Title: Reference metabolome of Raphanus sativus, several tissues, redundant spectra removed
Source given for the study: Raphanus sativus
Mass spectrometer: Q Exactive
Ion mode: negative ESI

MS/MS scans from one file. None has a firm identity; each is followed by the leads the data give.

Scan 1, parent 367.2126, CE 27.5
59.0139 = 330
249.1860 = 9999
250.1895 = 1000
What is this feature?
C20H31O6-; most likely C20H32O6 as [M-H]-. No structure assigned.
Peak formulas, by exact mass: 249.1860: C16H25O2- (loss of C4H6O4)

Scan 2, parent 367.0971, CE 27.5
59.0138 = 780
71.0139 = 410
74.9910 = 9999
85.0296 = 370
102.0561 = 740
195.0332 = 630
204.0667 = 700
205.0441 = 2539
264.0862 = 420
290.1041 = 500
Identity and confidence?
Best ion formula, uncertain: C16H19N2O6S-.
Structure candidates for C16H20N2O6S [M-H]-, most likely first: 3-Indolylmethyldesulfoglucosinolate, OCC1OC(SC(Cc2c[nH]c3ccccc23)=NO)C(O)C(O)C1O (38%); other (62%)
Peak formulas, by exact mass: 59.0138: C2H3O2-; 71.0139: C3H3O2-; 74.9910: C2H3OS-; 102.0561: C4H8NO2-; 195.0332: C6H11O5S- (loss of C10H8N2O); 204.0667: C11H10NO3- (loss of C5H9NO3S); 205.0441: C10H9N2OS- (loss of C6H10O5); 290.1041: C15H16NO5- (loss of CH3NOS)

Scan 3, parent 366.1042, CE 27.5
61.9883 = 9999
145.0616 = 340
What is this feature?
Candidate ion formulas, none certain: C13H20NO11- 0.88. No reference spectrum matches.

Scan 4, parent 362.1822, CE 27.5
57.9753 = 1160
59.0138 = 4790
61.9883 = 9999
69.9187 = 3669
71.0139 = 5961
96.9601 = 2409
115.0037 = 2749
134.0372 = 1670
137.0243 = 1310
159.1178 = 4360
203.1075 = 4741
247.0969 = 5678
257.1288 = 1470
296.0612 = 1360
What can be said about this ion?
Best ion formula, uncertain: C16H28NO8-.
Peak formulas, by exact mass: 59.0138: C2H3O2-; 71.0139: C3H3O2-; 115.0037: C4H3O4-; 134.0372: C8H6O2-•; 137.0243: C7H5O3-; 159.1178: C12H15-; 203.1075: C13H15O2- (loss of C3H13NO6)

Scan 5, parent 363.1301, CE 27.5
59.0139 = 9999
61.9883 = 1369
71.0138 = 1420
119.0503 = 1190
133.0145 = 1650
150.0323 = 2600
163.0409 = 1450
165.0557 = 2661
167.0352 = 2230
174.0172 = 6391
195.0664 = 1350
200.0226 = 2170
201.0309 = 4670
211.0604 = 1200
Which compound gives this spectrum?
Best ion formula, uncertain: C15H23O10-.
Peak formulas, by exact mass: 59.0139: C2H3O2-; 71.0138: C3H3O2-; 119.0503: C8H7O-; 133.0145: C4H5O5-; 150.0323: C8H6O3-•; 163.0409: C9H7O3-; 165.0557: C9H9O3- (loss of C6H14O7); 167.0352: C8H7O4- (loss of C7H16O6); 174.0172: C6H6O6-•; 195.0664: C10H11O4- (loss of C5H12O6)

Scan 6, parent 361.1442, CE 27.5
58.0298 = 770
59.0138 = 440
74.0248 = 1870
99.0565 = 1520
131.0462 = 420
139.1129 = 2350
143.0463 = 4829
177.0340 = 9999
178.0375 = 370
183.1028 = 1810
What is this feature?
Candidate ion formulas, none certain: C15H25N2O6S- 0.53. If right, neutral C15H26N2O6S, [M-H]-. Assuming C15H25N2O6S-: peaks explained: 183.1028 C10H15O3-, 177.0340 C5H9N2O3S-, 143.0463 C5H7N2O3-, 139.1129 C9H15O-, 131.0462 C4H7N2O3-, 99.0565 C4H7N2O-, 74.0248 C2H4NO2-, 59.0138 C2H3O2-, 58.0298 C2H4NO-. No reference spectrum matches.

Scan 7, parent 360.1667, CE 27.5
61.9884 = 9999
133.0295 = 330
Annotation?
Best ion formula, uncertain: C16H26NO8-.

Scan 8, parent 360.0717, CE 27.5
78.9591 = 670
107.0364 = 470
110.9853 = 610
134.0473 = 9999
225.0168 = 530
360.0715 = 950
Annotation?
Likely COP(=O)(O)OCC1OC(n2cnc3c(N)ncnc32)C(O)C1O (C11H16N5O7P, [M-H]-).
Structure candidates for C11H16N5O7P [M-H]-, most likely first: COP(=O)(O)OCC1OC(n2cnc3c(N)ncnc32)C(O)C1O (71%); COP(=O)(O)OC1C(CO)OC(n2cnc3c(N)ncnc32)C1O (3%); other (26%)
Peak formulas, by exact mass: 78.9591: O3P- metaphosphate; 107.0364: C4H3N4-; 110.9853: CH4O4P-; 134.0473: C5H4N5- deprotonated adenine; 360.0715: C11H15N5O7P- (precursor)
